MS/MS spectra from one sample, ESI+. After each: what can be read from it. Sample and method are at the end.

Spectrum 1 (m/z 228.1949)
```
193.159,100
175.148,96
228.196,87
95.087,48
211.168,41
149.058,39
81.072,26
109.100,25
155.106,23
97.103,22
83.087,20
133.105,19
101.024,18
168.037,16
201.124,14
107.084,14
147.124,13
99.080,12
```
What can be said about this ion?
[M+H]+ of C13H25NO2, probably 1-(heptan-2-ylamino)cyclopentane-1-carboxylic acid, CCCCCC(C)NC1(C(=O)O)CCCC1. Eluted at 1.0 min.
Candidates for C13H25NO2 [M+H]+, with the chance of each: 1-(heptan-2-ylamino)cyclopentane-1-carboxylic acid, CCCCCC(C)NC1(C(=O)O)CCCC1, p=80%; something else, p=20%
Assigned peaks: 228.196 = C13H26NO2+ precursor; 211.168 = C13H23O2+ (loss of NH3); 193.159 = C13H21O+ (loss of H2O + NH3); 175.148 = C13H19+ (loss of 2 H2O + NH3); 155.106 = C9H15O2+ (loss of C4H11N); 109.100 = C8H13+ (loss of C5H13NO2); 107.084 = C8H11+ (loss of C5H15NO2); 99.080 = C6H11O+ (loss of C7H15NO); 95.087 = C7H11+ (loss of C6H15NO2); 83.087 = C6H11+ (loss of C7H15NO2)

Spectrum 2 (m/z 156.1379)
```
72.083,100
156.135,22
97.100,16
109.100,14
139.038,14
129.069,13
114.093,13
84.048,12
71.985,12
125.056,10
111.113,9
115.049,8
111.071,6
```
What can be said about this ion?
Tentative composition C9H18NO+. Much of the strong signal is not assigned to this ion. Eluted at 1.2 min.

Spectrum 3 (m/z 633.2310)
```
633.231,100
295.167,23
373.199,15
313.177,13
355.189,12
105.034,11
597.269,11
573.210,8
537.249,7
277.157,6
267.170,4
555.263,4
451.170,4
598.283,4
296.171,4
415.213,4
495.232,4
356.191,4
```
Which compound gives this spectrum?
C33H38NaO11+; most likely C33H38O11 as [M+Na]+. No structure assigned. This ion alone may not settle the call. Eluted at 1.4 min.
Assigned peaks: 633.231 = C33H38NaO11+ precursor; 267.170 = C17H24NaO+; 105.034 = C7H5O+

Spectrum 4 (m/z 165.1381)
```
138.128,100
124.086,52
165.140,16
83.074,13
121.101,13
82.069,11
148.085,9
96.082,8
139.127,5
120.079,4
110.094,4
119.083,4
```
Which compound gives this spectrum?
Tentative composition C10H17N2+. This ion alone may not settle the call. Eluted at 1.4 min.
Assigned peaks: 165.140 = C10H17N2+ precursor; 138.128 = C9H16N+ (loss of HCN); 121.101 = C9H13+ (loss of CH4N2); 120.079 = C8H10N+ (loss of C2H7N); 96.082 = C6H10N+ (loss of C4H7N)

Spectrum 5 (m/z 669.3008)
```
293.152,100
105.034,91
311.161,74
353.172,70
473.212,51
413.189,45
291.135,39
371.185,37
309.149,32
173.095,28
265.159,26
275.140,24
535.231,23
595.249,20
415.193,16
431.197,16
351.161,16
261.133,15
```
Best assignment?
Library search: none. Candidate ion formulas, none certain: C38H46NaO9+, score 0.09. Eluted at 1.4 min.

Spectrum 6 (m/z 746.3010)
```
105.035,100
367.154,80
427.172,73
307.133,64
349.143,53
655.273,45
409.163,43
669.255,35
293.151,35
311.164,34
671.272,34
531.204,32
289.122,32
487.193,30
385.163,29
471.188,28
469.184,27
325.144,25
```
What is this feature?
Tentative composition C37H48NO15+. Eluted at 1.4 min.
Assigned peaks: 671.272 = C35H43O13+ (loss of C2H5NO2); 669.255 = C35H41O13+ (loss of C2H7NO2); 655.273 = C35H43O12+ (loss of C2H5NO3); 531.204 = C24H35O13+; 487.193 = C26H31O9+; 471.188 = C22H31O11+; 469.184 = C26H29O8+; 427.172 = C24H27O7+; 409.163 = C24H25O6+; 385.163 = C22H25O6+; 367.154 = C22H23O5+; 349.143 = C22H21O4+; 325.144 = C20H21O4+; 311.164 = C20H23O3+; 307.133 = C20H19O3+; 293.151 = C20H21O2+; 289.122 = C20H17O2+; 105.035 = C7H5O+

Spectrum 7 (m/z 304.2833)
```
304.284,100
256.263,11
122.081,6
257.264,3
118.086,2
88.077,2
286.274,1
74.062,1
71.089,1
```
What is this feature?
[M+H]+ of C17H37NO3; a weak lead is N,N-bis(2-hydroxyethyl)tridecan-1-amine oxide, CCCCCCCCCCCCC[N+]([O-])(CCO)CCO or something close to it. Likely class: Organonitrogen compounds. Eluted at 1.7 min.
Candidates for C17H37NO3 [M+H]+, with the chance of each: N,N-bis(2-hydroxyethyl)tridecan-1-amine oxide, CCCCCCCCCCCCC[N+]([O-])(CCO)CCO, p=51%; something else, p=49%
Assigned peaks: 304.284 = C17H38NO3+ precursor; 286.274 = C17H36NO2+ (loss of H2O); 256.263 = C16H34NO+ (loss of CH4O2); 122.081 = C4H12NO3+ (loss of C13H26); 118.086 = C5H12NO2+ (loss of C12H26O); 88.077 = C4H10NO+

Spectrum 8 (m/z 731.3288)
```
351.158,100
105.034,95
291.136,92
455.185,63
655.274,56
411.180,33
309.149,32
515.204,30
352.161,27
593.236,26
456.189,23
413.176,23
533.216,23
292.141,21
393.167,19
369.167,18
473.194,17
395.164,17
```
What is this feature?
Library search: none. Candidate ion formulas, none certain: C39H47N4O10+, score 0.10. Eluted at 1.7 min.

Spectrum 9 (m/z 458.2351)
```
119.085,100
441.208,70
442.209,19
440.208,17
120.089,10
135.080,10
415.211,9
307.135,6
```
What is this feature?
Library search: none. No confident formula. Neutral losses: NH3 to 441.208. Eluted at 1.8 min.

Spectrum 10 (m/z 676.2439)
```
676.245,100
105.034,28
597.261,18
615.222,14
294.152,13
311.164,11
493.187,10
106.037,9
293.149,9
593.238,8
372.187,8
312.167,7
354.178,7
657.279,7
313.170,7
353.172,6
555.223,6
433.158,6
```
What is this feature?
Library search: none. Candidate ion formulas, none certain: C38H39NNaO9+, score 0.08. Eluted at 1.8 min.

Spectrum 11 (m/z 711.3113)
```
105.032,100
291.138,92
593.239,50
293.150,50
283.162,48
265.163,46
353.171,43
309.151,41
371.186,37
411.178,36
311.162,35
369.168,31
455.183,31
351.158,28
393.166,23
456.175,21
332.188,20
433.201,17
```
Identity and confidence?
Tentative composition C37H47N2O12+. This ion alone may not settle the call. Eluted at 2.0 min.
Assigned peaks: 456.175 = C28H26NO5+; 371.186 = C22H27O5+; 293.150 = C15H21N2O4+; 291.138 = C20H19O2+; 265.163 = C12H25O6+; 105.032 = C7H5O+

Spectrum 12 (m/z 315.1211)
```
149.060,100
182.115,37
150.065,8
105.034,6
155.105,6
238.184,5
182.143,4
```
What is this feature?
[M+H]+ of C18H18O5, probably Diethylene glycol dibenzoate, O=C(OCCOCCOC(=O)c1ccccc1)c1ccccc1. Eluted at 2.0 min.
Candidates for C18H18O5 [M+H]+, with the chance of each: Diethylene glycol dibenzoate, O=C(OCCOCCOC(=O)c1ccccc1)c1ccccc1, p=80%; something else, p=20%
Assigned peaks: 149.060 = C9H9O2+ (piece *CCOC(=O)c1ccccc1); 105.034 = C7H5O+ benzoyl

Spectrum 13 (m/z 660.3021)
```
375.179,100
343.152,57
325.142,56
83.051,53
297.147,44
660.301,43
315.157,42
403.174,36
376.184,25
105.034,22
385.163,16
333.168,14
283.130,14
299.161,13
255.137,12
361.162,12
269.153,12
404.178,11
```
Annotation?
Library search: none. Candidate ion formulas, none certain: C34H46NO12+, score 0.11. Eluted at 2.1 min.

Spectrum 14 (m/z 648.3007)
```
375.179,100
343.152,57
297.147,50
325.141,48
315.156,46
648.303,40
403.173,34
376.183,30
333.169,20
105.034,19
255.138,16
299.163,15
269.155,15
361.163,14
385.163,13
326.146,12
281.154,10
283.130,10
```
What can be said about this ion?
Tentative composition C33H46NO12+. Eluted at 2.1 min.
Assigned peaks: 648.303 = C33H46NO12+ precursor; 403.173 = C22H27O7+; 385.163 = C22H25O6+; 375.179 = C21H27O6+; 361.163 = C20H25O6+; 343.152 = C20H23O5+; 333.169 = C19H25O5+; 325.141 = C20H21O4+; 315.156 = C19H23O4+; 299.163 = C19H23O3+; 297.147 = C19H21O3+; 283.130 = C18H19O3+; 281.154 = C19H21O2+; 269.155 = C18H21O2+; 255.138 = C17H19O2+; 105.034 = C7H5O+

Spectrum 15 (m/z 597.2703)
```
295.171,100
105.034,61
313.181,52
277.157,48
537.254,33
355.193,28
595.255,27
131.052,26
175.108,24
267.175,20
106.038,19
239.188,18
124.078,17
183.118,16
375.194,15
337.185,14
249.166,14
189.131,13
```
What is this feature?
Tentative composition C33H41O10+. Eluted at 2.2 min.
Assigned peaks: 375.194 = C25H27O3+; 337.185 = C15H29O8+; 313.181 = C20H25O3+; 295.171 = C20H23O2+; 277.157 = C20H21O+; 267.175 = C19H23O+; 249.166 = C19H21+; 183.118 = C14H15+; 105.034 = C7H5O+

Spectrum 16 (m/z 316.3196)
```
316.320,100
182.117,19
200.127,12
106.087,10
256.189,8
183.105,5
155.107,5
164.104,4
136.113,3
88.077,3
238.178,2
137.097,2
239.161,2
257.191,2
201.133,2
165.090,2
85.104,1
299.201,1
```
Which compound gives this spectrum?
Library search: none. No confident formula. Fragments with one fitting formula: 106.087 C4H12NO2+, 88.077 C4H10NO+. Eluted at 2.4 min.

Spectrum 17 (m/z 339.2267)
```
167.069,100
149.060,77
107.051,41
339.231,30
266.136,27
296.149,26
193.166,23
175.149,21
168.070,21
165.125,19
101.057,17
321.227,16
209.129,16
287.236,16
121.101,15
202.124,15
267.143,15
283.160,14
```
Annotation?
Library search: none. No confident formula. Neutral losses: C6H10O4 to 193.166. Eluted at 2.4 min.

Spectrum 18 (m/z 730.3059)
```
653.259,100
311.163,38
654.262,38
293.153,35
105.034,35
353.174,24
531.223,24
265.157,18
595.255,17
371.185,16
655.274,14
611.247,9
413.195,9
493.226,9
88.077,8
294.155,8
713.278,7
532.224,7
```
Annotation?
Likely C=C1C(OC(C)=O)C(OC(=O)c2ccccc2)C(=O)C(C)(C)C=CC(C)C(=O)C2(OC(C)=O)CC(C)(OC(C)=O)C(OC(C)=O)C2C1OC(C)=O or a close isomer (C37H44O14, [M+NH4]+). Eluted at 2.4 min.
Assigned peaks: 713.278 = C37H45O14+ (loss of NH3); 655.274 = C35H43O12+ (loss of C2H5NO2); 653.259 = C35H41O12+ (loss of C2H7NO2); 611.247 = C33H39O11+ (loss of C4H9NO3); 595.255 = C33H39O10+ (loss of C4H9NO4); 531.223 = C28H35O10+ (loss of C9H13NO4); 413.195 = C24H29O6+; 371.185 = C22H27O5+; 353.174 = C22H25O4+; 311.163 = C20H23O3+; 293.153 = C20H21O2+; 265.157 = C19H21O+; 105.034 = C7H5O+

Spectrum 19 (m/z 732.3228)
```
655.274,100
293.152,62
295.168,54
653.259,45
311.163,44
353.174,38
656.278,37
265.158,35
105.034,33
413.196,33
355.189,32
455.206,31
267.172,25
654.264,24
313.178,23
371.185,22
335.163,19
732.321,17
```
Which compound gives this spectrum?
Likely CC(=O)OCC(=O)OC1C2C(OC(=O)c3ccccc3)C(C)CC2(O)C(OC(C)=O)C2(C)C3CC(C)(C)C(=O)C3CC1(OC(C)=O)C2OC(C)=O or a close isomer (C37H46O14, [M+NH4]+). Eluted at 2.5 min.
Candidates for C37H46O14 [M+NH4]+, with the chance of each: CC(=O)OCC(=O)OC1C2C(OC(=O)c3ccccc3)C(C)CC2(O)C(OC(C)=O)C2(C)C3CC(C)(C)C(=O)C3CC1(OC(C)=O)C2OC(C)=O, p=17%; CC(=O)OCC(=O)OC1C2C(OC(=O)c3ccccc3)C(C)CC2(O)C(OC(C)=O)C2(C)CC1(OC(C)=O)CC1C(=O)C(C)(C)C(OC(C)=O)C12, p=5%; something else, p=78%
Assigned peaks: 732.321 = C37H50NO14+ precursor; 655.274 = C35H43O12+ (loss of C2H7NO2); 653.259 = C35H41O12+ (loss of C2H9NO2); 413.196 = C24H29O6+; 371.185 = C22H27O5+; 355.189 = C22H27O4+; 353.174 = C22H25O4+; 335.163 = C22H23O3+; 313.178 = C20H25O3+; 311.163 = C20H23O3+; 295.168 = C20H23O2+; 293.152 = C20H21O2+; 267.172 = C19H23O+; 265.158 = C19H21O+; 105.034 = C7H5O+

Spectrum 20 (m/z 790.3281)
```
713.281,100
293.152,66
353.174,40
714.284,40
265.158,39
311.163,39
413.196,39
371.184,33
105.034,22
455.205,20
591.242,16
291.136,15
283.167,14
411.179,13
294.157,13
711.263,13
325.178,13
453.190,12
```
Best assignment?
[M+NH4]+ of C39H48O16; a weak lead is CC(=O)OCC(=O)OC1C2C(OC(=O)c3ccccc3)C(C)CC2(O)C(OC(C)=O)C2(C)C3C(CC1(OC(C)=O)C2OC(C)=O)C(=O)C(C)(C)C3OC(C)=O or something close to it. Eluted at 2.5 min.
Candidates for C39H48O16 [M+NH4]+, with the chance of each: CC(=O)OCC(=O)OC1C2C(OC(=O)c3ccccc3)C(C)CC2(O)C(OC(C)=O)C2(C)C3C(CC1(OC(C)=O)C2OC(C)=O)C(=O)C(C)(C)C3OC(C)=O, p=14%; something else, p=86%
Assigned peaks: 713.281 = C37H45O14+ (loss of C2H7NO2); 711.263 = C37H43O14+ (loss of C2H9NO2); 591.242 = C30H39O12+ (loss of C9H13NO4); 455.205 = C26H31O7+; 453.190 = C26H29O7+; 413.196 = C24H29O6+; 411.179 = C24H27O6+; 371.184 = C22H27O5+; 353.174 = C22H25O4+; 325.178 = C21H25O3+; 311.163 = C20H23O3+; 293.152 = C20H21O2+; 291.136 = C20H19O2+; 283.167 = C19H23O2+; 265.158 = C19H21O+; 105.034 = C7H5O+

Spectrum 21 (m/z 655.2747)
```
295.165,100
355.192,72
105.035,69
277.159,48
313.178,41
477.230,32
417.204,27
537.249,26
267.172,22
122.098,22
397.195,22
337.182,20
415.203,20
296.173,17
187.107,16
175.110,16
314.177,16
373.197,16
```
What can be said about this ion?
Tentative composition C35H43O12+. Eluted at 2.6 min.
Assigned peaks: 537.249 = C31H37O8+ (loss of C4H6O4); 417.204 = C27H29O4+; 373.197 = C22H29O5+; 313.178 = C20H25O3+; 277.159 = C20H21O+; 267.172 = C19H23O+; 175.110 = C12H15O+; 105.035 = C7H5O+

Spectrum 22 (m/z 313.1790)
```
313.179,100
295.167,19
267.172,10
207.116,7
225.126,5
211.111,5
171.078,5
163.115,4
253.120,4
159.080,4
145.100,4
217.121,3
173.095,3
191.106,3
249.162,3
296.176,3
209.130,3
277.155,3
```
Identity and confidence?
Tentative composition C20H25O3+. A better scan would help confirm this. Eluted at 2.7 min.
Assigned peaks: 313.179 = C20H25O3+ precursor; 295.167 = C20H23O2+ (loss of H2O); 277.155 = C20H21O+ (loss of 2 H2O); 267.172 = C19H23O+ (loss of CH2O2); 253.120 = C17H17O2+ (loss of C3H8O); 249.162 = C19H21+ (loss of CH2O2 + H2O); 225.126 = C16H17O+ (loss of C4H8O2); 217.121 = C14H17O2+ (loss of C6H8O); 211.111 = C15H15O+ (loss of C5H10O2); 209.130 = C16H17+ (loss of C4H8O3); 207.116 = C16H15+ (loss of C4H10O3); 191.106 = C12H15O2+ (loss of C8H10O); 173.095 = C12H13O+ (loss of C8H12O2); 171.078 = C12H11O+ (loss of C8H14O2); 159.080 = C11H11O+ (loss of C9H14O2); 145.100 = C11H13+ (loss of C9H12O3)

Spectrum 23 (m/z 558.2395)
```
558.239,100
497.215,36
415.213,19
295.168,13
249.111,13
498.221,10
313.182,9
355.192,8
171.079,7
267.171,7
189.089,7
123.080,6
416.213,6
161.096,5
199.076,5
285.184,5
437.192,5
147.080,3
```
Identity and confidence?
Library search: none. Candidate ion formulas, none certain: C22H40NO15+, score 0.38. Eluted at 2.7 min.

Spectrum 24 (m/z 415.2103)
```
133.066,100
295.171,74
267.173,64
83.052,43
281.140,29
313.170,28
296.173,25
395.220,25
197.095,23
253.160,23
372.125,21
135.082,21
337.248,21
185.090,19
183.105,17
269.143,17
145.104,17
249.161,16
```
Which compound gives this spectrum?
Tentative composition C24H31O6+. Eluted at 2.8 min.
Assigned peaks: 295.171 = C20H23O2+ (loss of C4H8O4); 281.140 = C15H21O5+ (loss of C9H10O); 267.173 = C19H23O+ (loss of C5H8O5); 253.160 = C18H21O+ (loss of C6H10O5); 249.161 = C19H21+ (loss of C5H10O6); 197.095 = C14H13O+; 133.066 = C9H9O+

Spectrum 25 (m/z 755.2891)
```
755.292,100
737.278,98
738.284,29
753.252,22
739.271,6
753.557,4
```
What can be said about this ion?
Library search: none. Candidate ion formulas, none certain: C34H47N2O17+, score 0.12. Neutral losses: H2O to 737.278. Eluted at 2.8 min.

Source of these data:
Source: Euphorbia segetalis
Mass spectrometer: Maxis II q-TOF
Preparation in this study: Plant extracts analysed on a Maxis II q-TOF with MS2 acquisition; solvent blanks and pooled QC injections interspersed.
Material: stem
Study: Various plant parts
Tags: Euphorbia, LC-MS
Repository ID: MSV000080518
